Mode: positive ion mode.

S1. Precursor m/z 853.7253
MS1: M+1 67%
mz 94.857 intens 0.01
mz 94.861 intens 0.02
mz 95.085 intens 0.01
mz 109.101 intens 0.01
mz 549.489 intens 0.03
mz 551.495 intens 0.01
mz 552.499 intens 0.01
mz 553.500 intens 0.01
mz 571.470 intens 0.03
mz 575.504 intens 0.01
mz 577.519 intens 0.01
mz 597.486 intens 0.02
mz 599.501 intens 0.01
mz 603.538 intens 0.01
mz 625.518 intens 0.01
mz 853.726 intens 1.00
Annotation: C53H98NaO6+; most likely C53H98O6 as [M+Na]+. No structure assigned. Likely class: Glycerolipids. RT = 12.4 min Collision energy 35.
Annotated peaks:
- 95.085 C7H11+
- 109.101 C8H13+
- 549.489 C35H65O4+
- 575.504 C37H67O4+
- 577.519 C37H69O4+
- 597.486 C37H66NaO4+
- 625.518 C39H70NaO4+
- 853.726 precursor

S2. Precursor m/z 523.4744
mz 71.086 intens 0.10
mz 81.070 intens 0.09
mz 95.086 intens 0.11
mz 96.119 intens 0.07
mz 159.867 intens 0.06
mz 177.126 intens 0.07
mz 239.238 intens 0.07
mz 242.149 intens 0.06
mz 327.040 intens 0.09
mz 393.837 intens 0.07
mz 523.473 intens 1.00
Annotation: Ion formula C33H63O4+; adduct and structure open. This scan alone may not settle the call. RT = 12.4 min Collision energy 35.

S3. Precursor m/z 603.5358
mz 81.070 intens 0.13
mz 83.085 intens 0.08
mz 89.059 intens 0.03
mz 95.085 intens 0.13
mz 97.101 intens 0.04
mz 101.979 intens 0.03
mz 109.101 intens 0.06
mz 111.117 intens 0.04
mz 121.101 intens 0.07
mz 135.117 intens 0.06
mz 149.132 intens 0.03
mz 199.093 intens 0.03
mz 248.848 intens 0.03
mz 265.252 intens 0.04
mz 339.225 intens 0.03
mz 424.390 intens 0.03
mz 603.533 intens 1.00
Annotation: C39H71O4+; most likely C39H72O5 as [M+H-H2O]+. No structure assigned. Likely class: Glycerolipids. RT = 12.4 min Collision energy 35.
Annotated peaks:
- 81.070 C6H9+
- 83.085 C6H11+
- 95.085 C7H11+
- 97.101 C7H13+
- 109.101 C8H13+
- 111.117 C8H15+
- 121.101 C9H13+
- 135.117 C10H15+
- 149.132 C11H17+
- 265.252 C18H33O+
- 603.533 precursor

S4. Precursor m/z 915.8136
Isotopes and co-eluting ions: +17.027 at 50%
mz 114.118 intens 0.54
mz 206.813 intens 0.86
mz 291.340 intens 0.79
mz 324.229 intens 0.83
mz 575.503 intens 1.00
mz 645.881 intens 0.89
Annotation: Best ion formula, uncertain: C57H107N2O6+. Another ion of the same compound would help confirm this. RT = 12.5 min Collision energy 35.

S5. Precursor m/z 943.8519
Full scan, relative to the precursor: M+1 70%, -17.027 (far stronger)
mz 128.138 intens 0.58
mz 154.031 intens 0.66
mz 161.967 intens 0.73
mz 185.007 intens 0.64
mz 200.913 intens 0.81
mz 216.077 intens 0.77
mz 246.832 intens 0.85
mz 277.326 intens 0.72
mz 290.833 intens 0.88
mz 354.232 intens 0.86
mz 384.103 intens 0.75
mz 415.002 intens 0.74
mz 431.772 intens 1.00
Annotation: Best ion formula, uncertain: C60H112NO6+. What was isolated is the M+1 isotope of that ion. RT = 12.6 min Collision energy 35.

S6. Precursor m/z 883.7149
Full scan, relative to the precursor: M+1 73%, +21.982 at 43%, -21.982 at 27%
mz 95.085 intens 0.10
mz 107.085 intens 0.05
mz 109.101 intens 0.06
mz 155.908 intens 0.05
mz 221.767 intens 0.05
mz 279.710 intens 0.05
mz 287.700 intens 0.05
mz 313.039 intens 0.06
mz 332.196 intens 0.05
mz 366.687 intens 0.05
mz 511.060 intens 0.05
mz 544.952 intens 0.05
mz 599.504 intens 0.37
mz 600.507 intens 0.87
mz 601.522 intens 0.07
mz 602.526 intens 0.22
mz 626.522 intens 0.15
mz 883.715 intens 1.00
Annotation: Ion formula C54H100KO6+; adduct and structure open. Another ion of the same compound would help confirm this. RT = 12.7 min Collision energy 35.

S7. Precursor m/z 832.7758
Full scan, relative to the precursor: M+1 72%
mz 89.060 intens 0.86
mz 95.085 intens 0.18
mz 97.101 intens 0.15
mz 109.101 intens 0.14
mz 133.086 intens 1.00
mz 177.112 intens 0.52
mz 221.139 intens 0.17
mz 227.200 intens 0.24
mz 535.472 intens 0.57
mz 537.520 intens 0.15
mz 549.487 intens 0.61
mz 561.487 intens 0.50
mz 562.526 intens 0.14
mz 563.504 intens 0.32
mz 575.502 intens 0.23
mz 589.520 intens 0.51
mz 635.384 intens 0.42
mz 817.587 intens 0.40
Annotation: Best ion formula, uncertain: C53H102NO5+. RT = 12.7 min Collision energy 35.
Annotated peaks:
- 95.085 C7H11+
- 97.101 C7H13+
- 109.101 C8H13+
- 227.200 C14H27O2+
- 535.472 C34H63O4+
- 549.487 C35H65O4+
- 561.487 C36H65O4+
- 563.504 C36H67O4+
- 575.502 C37H67O4+
- 589.520 C38H69O4+

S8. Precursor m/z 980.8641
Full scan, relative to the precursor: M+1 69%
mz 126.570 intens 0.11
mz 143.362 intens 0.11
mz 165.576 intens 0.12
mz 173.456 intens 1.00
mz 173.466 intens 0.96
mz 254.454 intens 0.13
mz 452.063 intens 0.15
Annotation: Best ion formula, uncertain: C63H114NO6+. This scan alone may not settle the call. Much of the strong signal is not assigned to this ion. RT = 12.8 min Collision energy 35.

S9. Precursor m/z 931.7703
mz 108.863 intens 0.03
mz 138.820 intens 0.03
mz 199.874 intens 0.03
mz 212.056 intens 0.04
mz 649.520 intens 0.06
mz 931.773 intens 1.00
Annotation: Ion formula C59H104NaO6+; adduct and structure open. This scan alone may not settle the call. The spectrum may be mixed. RT = 12.8 min Collision energy 35.

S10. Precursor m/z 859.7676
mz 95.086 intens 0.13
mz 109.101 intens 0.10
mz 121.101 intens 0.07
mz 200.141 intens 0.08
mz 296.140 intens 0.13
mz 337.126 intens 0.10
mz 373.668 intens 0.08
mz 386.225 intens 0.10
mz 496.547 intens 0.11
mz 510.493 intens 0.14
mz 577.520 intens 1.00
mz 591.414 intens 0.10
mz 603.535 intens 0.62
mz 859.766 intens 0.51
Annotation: Fragments with one fitting formula: 121.101 C9H13+, 109.101 C8H13+, 95.086 C7H11+. No formula scored well. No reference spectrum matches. RT = 12.9 min Collision energy 35.

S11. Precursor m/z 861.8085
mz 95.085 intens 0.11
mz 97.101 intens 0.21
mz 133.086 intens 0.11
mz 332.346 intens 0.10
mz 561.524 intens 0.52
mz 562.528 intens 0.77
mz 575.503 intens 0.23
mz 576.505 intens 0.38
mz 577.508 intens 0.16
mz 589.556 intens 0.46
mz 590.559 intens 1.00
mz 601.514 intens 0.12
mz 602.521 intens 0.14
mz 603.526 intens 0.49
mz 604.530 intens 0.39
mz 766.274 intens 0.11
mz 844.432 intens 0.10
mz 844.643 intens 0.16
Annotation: Best ion formula, uncertain: C55H106NO5+. What was isolated is the M+1 isotope of that ion. RT = 13.1 min Collision energy 35.

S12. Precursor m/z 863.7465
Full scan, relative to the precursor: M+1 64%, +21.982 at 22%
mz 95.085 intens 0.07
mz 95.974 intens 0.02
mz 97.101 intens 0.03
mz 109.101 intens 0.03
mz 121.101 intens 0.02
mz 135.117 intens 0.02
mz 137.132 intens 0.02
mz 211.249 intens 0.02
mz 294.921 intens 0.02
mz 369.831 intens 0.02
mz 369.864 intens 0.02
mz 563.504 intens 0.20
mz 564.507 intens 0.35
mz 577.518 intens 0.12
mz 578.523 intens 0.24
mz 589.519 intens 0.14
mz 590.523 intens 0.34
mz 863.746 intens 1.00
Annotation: Best ion formula, uncertain: C55H100NaO5+. Another ion of the same compound would help confirm this. RT = 13.1 min Collision energy 35.
Annotated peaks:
- 95.085 C7H11+
- 97.101 C7H13+
- 109.101 C8H13+
- 121.101 C9H13+
- 135.117 C10H15+
- 137.132 C10H17+
- 563.504 C36H67O4+
- 589.519 C38H69O4+
- 863.746 precursor

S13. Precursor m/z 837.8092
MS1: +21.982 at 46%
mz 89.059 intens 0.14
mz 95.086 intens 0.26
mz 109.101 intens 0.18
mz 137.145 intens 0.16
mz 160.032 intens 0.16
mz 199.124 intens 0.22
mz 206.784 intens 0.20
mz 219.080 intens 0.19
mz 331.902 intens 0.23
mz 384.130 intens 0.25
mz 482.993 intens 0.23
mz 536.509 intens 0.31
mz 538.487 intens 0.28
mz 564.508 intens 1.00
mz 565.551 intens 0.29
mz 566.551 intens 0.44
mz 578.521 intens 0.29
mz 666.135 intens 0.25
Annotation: Fragments with one fitting formula: 109.101 C8H13+, 95.086 C7H11+, 89.059 C4H9O2+. No formula scored well. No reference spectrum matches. RT = 13.2 min Collision energy 35.

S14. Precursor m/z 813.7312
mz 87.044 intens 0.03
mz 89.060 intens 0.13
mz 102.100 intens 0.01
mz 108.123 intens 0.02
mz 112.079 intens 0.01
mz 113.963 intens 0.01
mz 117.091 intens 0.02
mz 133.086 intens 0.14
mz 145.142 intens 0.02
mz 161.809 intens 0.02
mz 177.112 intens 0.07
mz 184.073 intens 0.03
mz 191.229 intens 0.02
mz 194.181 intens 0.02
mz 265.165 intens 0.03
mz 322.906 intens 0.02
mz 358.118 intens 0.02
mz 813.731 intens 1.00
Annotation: Best ion formula, uncertain: C51H98NaO5+. The spectrum may be mixed. RT = 13.2 min Collision energy 35.
Annotated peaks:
- 87.044 C4H7O2+
- 117.091 C6H13O2+
- 184.073 C9H12O4+•
- 813.731 precursor

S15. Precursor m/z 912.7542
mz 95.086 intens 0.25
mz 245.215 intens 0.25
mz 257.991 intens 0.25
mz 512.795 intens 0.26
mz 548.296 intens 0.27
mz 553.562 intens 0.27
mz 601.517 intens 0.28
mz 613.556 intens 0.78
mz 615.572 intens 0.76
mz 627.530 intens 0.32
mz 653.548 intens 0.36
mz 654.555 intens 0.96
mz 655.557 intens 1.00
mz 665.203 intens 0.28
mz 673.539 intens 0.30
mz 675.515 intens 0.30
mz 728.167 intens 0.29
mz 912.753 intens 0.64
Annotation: Fragments with one fitting formula: 95.086 C7H11+. No formula scored well. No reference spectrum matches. The spectrum may be mixed. RT = 13.2 min Collision energy 35.

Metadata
Species: Homo sapiens
Instrument: Obitrap ID-X Tribrid
Study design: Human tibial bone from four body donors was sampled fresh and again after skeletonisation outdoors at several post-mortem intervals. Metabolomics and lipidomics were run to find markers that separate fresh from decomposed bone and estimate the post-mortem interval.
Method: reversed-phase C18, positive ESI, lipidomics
Time: 2-10 days (fresh, pre-placement)
Material: tibial bone
Decomposition stage: Fresh
Clinical group: deceased body donor
Title: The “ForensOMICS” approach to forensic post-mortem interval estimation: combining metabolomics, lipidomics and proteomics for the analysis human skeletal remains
